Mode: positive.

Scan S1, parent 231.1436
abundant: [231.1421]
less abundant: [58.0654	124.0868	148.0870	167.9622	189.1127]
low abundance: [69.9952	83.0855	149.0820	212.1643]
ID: Low-mass fragments fit 124.0868 C6H10N3+, 58.0654 C3H8N+. Retention 522 s.

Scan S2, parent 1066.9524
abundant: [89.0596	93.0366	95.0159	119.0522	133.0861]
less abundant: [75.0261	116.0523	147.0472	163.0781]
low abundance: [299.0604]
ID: Low-mass fragments fit 133.0861 C6H13O3+, 89.0596 C4H9O2+. Often a marker: 133.0861 (polyethylene glycol unit), 89.0596 (polyethylene glycol unit); isomers are possible. Retention 612 s.

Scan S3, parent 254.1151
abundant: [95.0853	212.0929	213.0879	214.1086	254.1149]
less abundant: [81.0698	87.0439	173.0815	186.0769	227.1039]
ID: Neutral losses: HCN to 227.1039. Low-mass fragments fit 95.0853 C7H11+, 87.0439 C4H7O2+, 81.0698 C6H9+. Retention 703 s.

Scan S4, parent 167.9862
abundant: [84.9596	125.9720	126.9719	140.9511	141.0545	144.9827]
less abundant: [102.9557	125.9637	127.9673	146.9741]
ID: Likely inorganic or metal-containing ion. Estimated probability 0.80. Retention 729 s.

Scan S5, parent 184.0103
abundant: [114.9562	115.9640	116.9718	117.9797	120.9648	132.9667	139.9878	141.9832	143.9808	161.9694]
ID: Likely inorganic or metal-containing ion. Estimated probability 0.80. Retention 512 s.

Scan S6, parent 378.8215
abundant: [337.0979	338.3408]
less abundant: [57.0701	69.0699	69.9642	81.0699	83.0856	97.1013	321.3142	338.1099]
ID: Low-mass fragments fit 97.1013 C7H13+, 83.0856 C6H11+, 81.0699 C6H9+, 69.0699 C5H9+, 57.0701 C4H9+. Retention 540 s.

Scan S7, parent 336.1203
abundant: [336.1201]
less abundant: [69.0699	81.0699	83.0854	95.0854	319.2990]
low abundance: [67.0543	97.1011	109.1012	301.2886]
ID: Low-mass fragments fit 109.1012 C8H13+, 97.1011 C7H13+, 95.0854 C7H11+, 83.0854 C6H11+, 81.0699 C6H9+, 69.0699 C5H9+, 67.0543 C5H7+. Retention 545 s.

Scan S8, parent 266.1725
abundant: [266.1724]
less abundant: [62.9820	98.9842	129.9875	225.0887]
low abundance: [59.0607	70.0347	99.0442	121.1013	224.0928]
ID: Ion formula C13H25NNaO3+; adduct and structure open. This ion alone may not settle the call. Retention 721 s.

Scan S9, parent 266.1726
abundant: [98.9841	266.1725 [precursor]]
less abundant: [81.0698 [C6H9+]	95.0855 [C7H11+]	99.0440 [C5H7O2+]	209.1165	225.1960]
low abundance: [107.0853 [C8H11+]	109.1008 [C8H13+]	226.1586]
ID: Ion C13H25NNaO3+, likely [M+Na]+ of C13H25NO3; structure open. This ion alone may not settle the call. Estimated probability 0.79. Retention 568 s.

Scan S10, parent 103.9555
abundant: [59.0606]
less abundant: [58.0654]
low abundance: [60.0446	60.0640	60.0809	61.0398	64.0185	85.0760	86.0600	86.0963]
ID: Unassigned. Retention 567 s.

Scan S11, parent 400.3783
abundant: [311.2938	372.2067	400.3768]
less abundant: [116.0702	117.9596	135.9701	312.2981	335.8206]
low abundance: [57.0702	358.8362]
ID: Best ion formula, uncertain: C24H50NO3+. Retention 519 s.

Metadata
MS platform: Q Exactive
Sample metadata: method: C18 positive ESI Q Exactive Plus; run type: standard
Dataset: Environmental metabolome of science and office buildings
